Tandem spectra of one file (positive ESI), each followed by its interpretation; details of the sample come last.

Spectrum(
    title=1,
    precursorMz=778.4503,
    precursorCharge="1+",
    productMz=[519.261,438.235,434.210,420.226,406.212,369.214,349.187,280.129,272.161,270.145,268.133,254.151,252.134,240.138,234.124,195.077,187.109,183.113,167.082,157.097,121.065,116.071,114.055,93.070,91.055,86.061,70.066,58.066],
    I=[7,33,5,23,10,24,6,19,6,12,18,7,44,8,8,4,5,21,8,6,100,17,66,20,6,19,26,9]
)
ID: By mass alone: 167.082 C8H11N2O2+, 157.097 C7H13N2O2+, 121.065 C8H9O+, 116.071 C5H10NO2+, 114.055 C5H8NO2+, 93.070 C7H9+, 86.061 C4H8NO+. tR 9.2 min.

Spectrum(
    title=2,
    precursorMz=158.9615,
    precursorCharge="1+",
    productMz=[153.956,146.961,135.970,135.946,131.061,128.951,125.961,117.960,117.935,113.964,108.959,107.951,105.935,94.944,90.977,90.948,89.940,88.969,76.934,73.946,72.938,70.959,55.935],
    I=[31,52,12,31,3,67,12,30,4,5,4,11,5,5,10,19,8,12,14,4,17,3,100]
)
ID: Reads as inorganic or metal-containing ion. tR 9.2 min.

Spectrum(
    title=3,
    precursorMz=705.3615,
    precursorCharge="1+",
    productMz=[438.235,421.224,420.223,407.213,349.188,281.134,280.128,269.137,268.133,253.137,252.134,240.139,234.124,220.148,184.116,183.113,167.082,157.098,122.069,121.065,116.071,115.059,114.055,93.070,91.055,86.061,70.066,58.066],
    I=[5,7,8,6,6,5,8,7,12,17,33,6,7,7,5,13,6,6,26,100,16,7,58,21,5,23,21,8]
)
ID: Tentatively Antibiotic A-54556B, CC=CC=CC=CC(=O)NC(Cc1ccccc1)C(=O)NC1COC(=O)C2CCCN2C(=O)C(C)NC(=O)C(C)N(C)C(=O)C2CCCN2C1=O or a related isomer (C37H48N6O8, [M+H]+). Likely class: Peptidomimetics. tR 9.1 min.
Assigned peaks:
  m/z 438.235 C20H32N5O6+
  m/z 349.188 C17H25N4O4+
  m/z 269.137 C10H17N6O3+
  m/z 268.133 C17H18NO2+
  m/z 252.134 C12H18N3O3+
  m/z 240.139 C16H18NO+
  m/z 234.124 C12H16N3O2+
  m/z 183.113 C9H15N2O2+
  m/z 167.082 C8H11N2O2+
  m/z 157.098 C7H13N2O2+
  m/z 121.065 C8H9O+
  m/z 116.071 C5H10NO2+
  m/z 114.055 C5H8NO2+
  m/z 93.070 C7H9+
  m/z 91.055 C7H7+
  m/z 86.061 C4H8NO+
  m/z 70.066 C4H8N+
  m/z 58.066 C3H8N+
Structure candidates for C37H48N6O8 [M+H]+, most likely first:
  0.66 Antibiotic A-54556B, CC=CC=CC=CC(=O)NC(Cc1ccccc1)C(=O)NC1COC(=O)C2CCCN2C(=O)C(C)NC(=O)C(C)N(C)C(=O)C2CCCN2C1=O
  0.34 something else

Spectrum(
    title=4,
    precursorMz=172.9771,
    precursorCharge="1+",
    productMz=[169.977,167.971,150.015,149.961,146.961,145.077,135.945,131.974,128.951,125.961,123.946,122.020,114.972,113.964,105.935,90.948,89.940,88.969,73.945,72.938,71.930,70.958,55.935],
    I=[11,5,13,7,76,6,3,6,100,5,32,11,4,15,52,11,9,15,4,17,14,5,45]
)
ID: Reads as inorganic or metal-containing ion. tR 9.2 min.

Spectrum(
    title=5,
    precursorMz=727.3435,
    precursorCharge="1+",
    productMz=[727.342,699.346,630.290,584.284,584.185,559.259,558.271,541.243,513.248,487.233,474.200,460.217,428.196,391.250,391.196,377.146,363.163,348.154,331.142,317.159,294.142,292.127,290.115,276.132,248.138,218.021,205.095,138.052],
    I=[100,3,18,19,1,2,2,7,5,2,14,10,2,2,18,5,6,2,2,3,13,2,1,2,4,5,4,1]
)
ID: Tentatively Antibiotic A-54556B, CC=CC=CC=CC(=O)NC(Cc1ccccc1)C(=O)NC1COC(=O)C2CCCN2C(=O)C(C)NC(=O)C(C)N(C)C(=O)C2CCCN2C1=O or a related isomer (C37H48N6O8, [M+Na]+). Likely class: Peptidomimetics. tR 9.1 min.
Assigned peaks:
  m/z 727.342 precursor
  m/z 630.290 C32H41N5NaO7+
  m/z 584.284 C31H39N5NaO5+
  m/z 541.243 C29H34N4NaO5+
  m/z 460.217 C20H31N5NaO6+
  m/z 391.250 C24H31N4O+
  m/z 391.196 C17H28N4NaO5+
  m/z 377.146 C17H21N4O6+
  m/z 363.163 C12H23N6O7+
  m/z 348.154 C15H23N3NaO5+
  m/z 331.142 C19H20N2NaO2+
  m/z 292.127 C12H19N3NaO4+
  m/z 290.115 C17H17NNaO2+
  m/z 276.132 C12H19N3NaO3+
  m/z 248.138 C11H19N3NaO2+
  m/z 205.095 C9H14N2NaO2+
  m/z 138.052 C5H9NNaO2+
Structure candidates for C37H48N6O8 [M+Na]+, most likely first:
  0.62 Antibiotic A-54556B, CC=CC=CC=CC(=O)NC(Cc1ccccc1)C(=O)NC1COC(=O)C2CCCN2C(=O)C(C)NC(=O)C(C)N(C)C(=O)C2CCCN2C1=O
  0.38 something else

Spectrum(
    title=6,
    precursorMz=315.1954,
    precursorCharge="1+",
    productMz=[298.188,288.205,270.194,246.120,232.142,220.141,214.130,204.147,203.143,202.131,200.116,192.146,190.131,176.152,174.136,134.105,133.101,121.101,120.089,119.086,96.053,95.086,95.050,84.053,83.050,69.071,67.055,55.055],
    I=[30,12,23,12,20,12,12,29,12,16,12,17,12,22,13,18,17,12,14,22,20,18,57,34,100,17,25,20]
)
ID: Tentative composition C20H27O3+. Much of the strong signal is not assigned to this ion. tR 9.2 min.

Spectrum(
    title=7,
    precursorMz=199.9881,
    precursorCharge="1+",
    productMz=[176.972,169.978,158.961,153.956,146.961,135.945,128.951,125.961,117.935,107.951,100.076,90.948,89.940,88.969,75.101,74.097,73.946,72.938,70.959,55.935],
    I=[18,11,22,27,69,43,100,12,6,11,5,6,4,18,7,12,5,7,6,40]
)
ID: Reads as inorganic or metal-containing ion. tR 9.2 min.

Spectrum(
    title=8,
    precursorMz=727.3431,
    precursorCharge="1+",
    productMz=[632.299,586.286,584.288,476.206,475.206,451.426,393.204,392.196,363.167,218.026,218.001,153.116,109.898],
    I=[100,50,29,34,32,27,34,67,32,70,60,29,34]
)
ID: Tentatively Antibiotic A-54556B, CC=CC=CC=CC(=O)NC(Cc1ccccc1)C(=O)NC1COC(=O)C2CCCN2C(=O)C(C)NC(=O)C(C)N(C)C(=O)C2CCCN2C1=O or a related isomer (C37H48N6O8, [M+Na]+). Likely class: Peptidomimetics. This scan alone may not settle the call. tR 9.2 min.
Assigned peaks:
  m/z 632.299 C35H42N3O8+
  m/z 586.286 C27H41N5NaO8+
  m/z 475.206 C22H32N2NaO8+
  m/z 363.167 C17H23N4O5+
Structure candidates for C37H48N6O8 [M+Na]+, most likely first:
  0.57 Antibiotic A-54556B, CC=CC=CC=CC(=O)NC(Cc1ccccc1)C(=O)NC1COC(=O)C2CCCN2C(=O)C(C)NC(=O)C(C)N(C)C(=O)C2CCCN2C1=O
  0.43 something else

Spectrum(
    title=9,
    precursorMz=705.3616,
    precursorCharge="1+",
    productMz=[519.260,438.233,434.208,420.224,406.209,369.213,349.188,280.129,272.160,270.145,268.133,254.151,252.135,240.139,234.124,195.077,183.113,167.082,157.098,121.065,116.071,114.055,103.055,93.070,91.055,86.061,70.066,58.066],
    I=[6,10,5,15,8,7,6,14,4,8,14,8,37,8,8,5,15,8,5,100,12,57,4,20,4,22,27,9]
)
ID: Tentatively Antibiotic A-54556B, CC=CC=CC=CC(=O)NC(Cc1ccccc1)C(=O)NC1COC(=O)C2CCCN2C(=O)C(C)NC(=O)C(C)N(C)C(=O)C2CCCN2C1=O or a related isomer (C37H48N6O8, [M+H]+). Likely class: Peptidomimetics. tR 9.1 min.
Assigned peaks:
  m/z 519.260 C29H35N4O5+
  m/z 434.208 C25H28N3O4+
  m/z 420.224 C20H30N5O5+
  m/z 406.209 C19H28N5O5+
  m/z 369.213 C17H29N4O5+
  m/z 349.188 C17H25N4O4+
  m/z 280.129 C13H18N3O4+
  m/z 272.160 C12H22N3O4+
  m/z 270.145 C12H20N3O4+
  m/z 268.133 C17H18NO2+
  m/z 254.151 C12H20N3O3+
  m/z 252.135 C12H18N3O3+
  m/z 240.139 C16H18NO+
  m/z 234.124 C12H16N3O2+
  m/z 195.077 C9H11N2O3+
  m/z 183.113 C9H15N2O2+
  m/z 167.082 C8H11N2O2+
  m/z 157.098 C7H13N2O2+
  m/z 121.065 C8H9O+
  m/z 116.071 C5H10NO2+
  m/z 114.055 C5H8NO2+
  m/z 103.055 C8H7+
  m/z 93.070 C7H9+
  m/z 91.055 C7H7+
  m/z 86.061 C4H8NO+
  m/z 70.066 C4H8N+
  m/z 58.066 C3H8N+
Structure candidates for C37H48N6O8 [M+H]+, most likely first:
  0.70 Antibiotic A-54556B, CC=CC=CC=CC(=O)NC(Cc1ccccc1)C(=O)NC1COC(=O)C2CCCN2C(=O)C(C)NC(=O)C(C)N(C)C(=O)C2CCCN2C1=O
  0.30 something else

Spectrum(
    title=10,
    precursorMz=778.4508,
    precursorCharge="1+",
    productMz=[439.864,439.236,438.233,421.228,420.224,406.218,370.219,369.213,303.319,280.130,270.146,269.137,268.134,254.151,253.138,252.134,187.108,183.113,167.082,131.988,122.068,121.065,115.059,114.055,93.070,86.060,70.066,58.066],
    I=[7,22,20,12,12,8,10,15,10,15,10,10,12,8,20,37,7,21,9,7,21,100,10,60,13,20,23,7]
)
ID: By mass alone: 121.065 C8H9O+, 114.055 C5H8NO2+, 93.070 C7H9+, 86.060 C4H8NO+. tR 9.1 min.

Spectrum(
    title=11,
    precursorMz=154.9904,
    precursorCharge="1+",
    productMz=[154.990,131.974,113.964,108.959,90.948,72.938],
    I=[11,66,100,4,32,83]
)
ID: Reads as inorganic or metal-containing ion. tR 9.1 min.

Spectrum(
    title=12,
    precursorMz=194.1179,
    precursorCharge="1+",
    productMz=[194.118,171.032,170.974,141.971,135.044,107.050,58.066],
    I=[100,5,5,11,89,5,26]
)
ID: [M]+ of C11H16NO2; best candidate, uncertain: (4-carboxyphenyl)methyl-trimethylazanium, C[N+](C)(C)Cc1ccc(C(=O)O)cc1. tR 9.1 min.
Assigned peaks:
  m/z 194.118 precursor
  m/z 135.044 C8H7O2+
  m/z 107.050 C7H7O+
  m/z 58.066 C3H8N+
Structure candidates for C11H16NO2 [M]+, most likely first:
  0.57 (4-carboxyphenyl)methyl-trimethylazanium, C[N+](C)(C)Cc1ccc(C(=O)O)cc1
  0.06 (3-carboxyphenyl)methyl-trimethylazanium, C[N+](C)(C)Cc1cccc(C(=O)O)c1
  0.37 something else

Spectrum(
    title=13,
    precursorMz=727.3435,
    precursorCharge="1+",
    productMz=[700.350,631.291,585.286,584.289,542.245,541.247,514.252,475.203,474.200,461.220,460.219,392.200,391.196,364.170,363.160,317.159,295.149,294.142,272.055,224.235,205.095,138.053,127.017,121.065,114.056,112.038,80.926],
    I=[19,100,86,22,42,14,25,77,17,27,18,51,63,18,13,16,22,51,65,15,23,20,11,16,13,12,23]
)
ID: Tentatively Antibiotic A-54556B, CC=CC=CC=CC(=O)NC(Cc1ccccc1)C(=O)NC1COC(=O)C2CCCN2C(=O)C(C)NC(=O)C(C)N(C)C(=O)C2CCCN2C1=O or a related isomer (C37H48N6O8, [M+Na]+). Likely class: Peptidomimetics. tR 9.1 min.
Assigned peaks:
  m/z 542.245 C35H32N3O3+
  m/z 460.219 C22H30N5O6+
  m/z 391.196 C17H28N4NaO5+
  m/z 317.159 C14H22N4NaO3+
  m/z 294.142 C9H20N5O6+
  m/z 205.095 C9H14N2NaO2+
  m/z 138.053 C5H9NNaO2+
  m/z 121.065 C8H9O+
  m/z 114.056 C5H8NO2+
Structure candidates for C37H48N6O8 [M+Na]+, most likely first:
  0.54 Antibiotic A-54556B, CC=CC=CC=CC(=O)NC(Cc1ccccc1)C(=O)NC1COC(=O)C2CCCN2C(=O)C(C)NC(=O)C(C)N(C)C(=O)C2CCCN2C1=O
  0.46 something else

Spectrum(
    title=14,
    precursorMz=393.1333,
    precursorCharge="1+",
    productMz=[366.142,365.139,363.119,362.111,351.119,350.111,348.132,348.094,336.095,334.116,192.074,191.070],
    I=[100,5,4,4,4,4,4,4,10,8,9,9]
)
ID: Composition C23H21O6+; not identified further. This scan alone may not settle the call. Much of the strong signal is not assigned to this ion. tR 9.1 min.

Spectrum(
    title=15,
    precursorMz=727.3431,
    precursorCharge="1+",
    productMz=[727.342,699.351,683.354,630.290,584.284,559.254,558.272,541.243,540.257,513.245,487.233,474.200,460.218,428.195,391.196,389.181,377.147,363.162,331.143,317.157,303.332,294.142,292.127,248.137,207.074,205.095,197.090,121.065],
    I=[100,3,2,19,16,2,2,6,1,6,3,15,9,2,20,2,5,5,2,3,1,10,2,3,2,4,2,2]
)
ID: Tentatively Antibiotic A-54556B, CC=CC=CC=CC(=O)NC(Cc1ccccc1)C(=O)NC1COC(=O)C2CCCN2C(=O)C(C)NC(=O)C(C)N(C)C(=O)C2CCCN2C1=O or a related isomer (C37H48N6O8, [M+Na]+). Likely class: Peptidomimetics. tR 9.2 min.
Assigned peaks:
  m/z 727.342 precursor
  m/z 699.351 C36H48N6NaO7+
  m/z 683.354 C36H48N6NaO6+
  m/z 630.290 C32H41N5NaO7+
  m/z 584.284 C31H39N5NaO5+
  m/z 558.272 C31H36N5O5+
  m/z 460.218 C20H31N5NaO6+
  m/z 391.196 C17H28N4NaO5+
  m/z 389.181 C17H26N4NaO5+
  m/z 377.147 C20H22N2NaO4+
  m/z 363.162 C12H23N6O7+
  m/z 331.143 C19H20N2NaO2+
  m/z 292.127 C12H19N3NaO4+
  m/z 207.074 C8H12N2NaO3+
  m/z 205.095 C9H14N2NaO2+
  m/z 197.090 C7H14N2NaO3+
  m/z 121.065 C8H9O+
Structure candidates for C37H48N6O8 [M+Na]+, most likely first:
  0.62 Antibiotic A-54556B, CC=CC=CC=CC(=O)NC(Cc1ccccc1)C(=O)NC1COC(=O)C2CCCN2C(=O)C(C)NC(=O)C(C)N(C)C(=O)C2CCCN2C1=O
  0.38 something else

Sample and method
MS platform: Q Exactive HF
Preparation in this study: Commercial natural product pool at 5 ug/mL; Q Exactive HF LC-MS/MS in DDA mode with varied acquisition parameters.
Dose: 5 ug/mL
Material: commercial natural products pool
Method: DDA, monoisotopic selection off
Data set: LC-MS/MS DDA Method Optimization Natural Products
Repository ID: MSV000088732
